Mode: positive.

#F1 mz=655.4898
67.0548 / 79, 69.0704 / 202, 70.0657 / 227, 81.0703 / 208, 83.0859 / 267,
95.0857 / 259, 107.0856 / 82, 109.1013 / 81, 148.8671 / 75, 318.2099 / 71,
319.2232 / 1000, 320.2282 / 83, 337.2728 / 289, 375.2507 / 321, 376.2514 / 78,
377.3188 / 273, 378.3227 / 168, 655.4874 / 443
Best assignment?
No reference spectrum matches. Formula: undetermined. Small ions: 109.1013 C8H13+, 107.0856 C8H11+, 95.0857 C7H11+, 83.0859 C6H11+. Observed at 4142 s.

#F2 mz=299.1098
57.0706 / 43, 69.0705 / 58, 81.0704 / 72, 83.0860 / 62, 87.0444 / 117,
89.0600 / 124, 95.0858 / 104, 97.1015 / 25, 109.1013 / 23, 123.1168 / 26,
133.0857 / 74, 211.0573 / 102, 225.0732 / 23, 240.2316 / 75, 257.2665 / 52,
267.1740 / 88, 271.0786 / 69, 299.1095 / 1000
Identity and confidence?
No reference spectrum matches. Formula: undetermined. Small ions: 133.0857 C6H13O3+, 109.1013 C8H13+, 97.1015 C7H13+, 95.0858 C7H11+, 89.0600 C4H9O2+, 87.0444 C4H7O2+. Often a marker: 133.0857 (polyethylene glycol unit), 89.0600 (polyethylene glycol unit); isomers are possible. Observed at 4144 s.

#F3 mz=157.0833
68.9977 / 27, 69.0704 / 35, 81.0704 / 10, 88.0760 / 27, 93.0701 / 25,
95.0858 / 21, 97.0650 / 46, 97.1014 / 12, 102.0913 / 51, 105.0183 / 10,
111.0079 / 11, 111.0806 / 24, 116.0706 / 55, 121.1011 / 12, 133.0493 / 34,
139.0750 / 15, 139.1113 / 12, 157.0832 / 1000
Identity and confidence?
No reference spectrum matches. Formula: undetermined. Small ions: 116.0706 C5H10NO2+, 88.0760 C4H10NO+. Observed at 4144 s.

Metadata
Source: Aspergillus wentii
MS platform: Q Exactive
Dataset: FAC-MS A terreus
Accession: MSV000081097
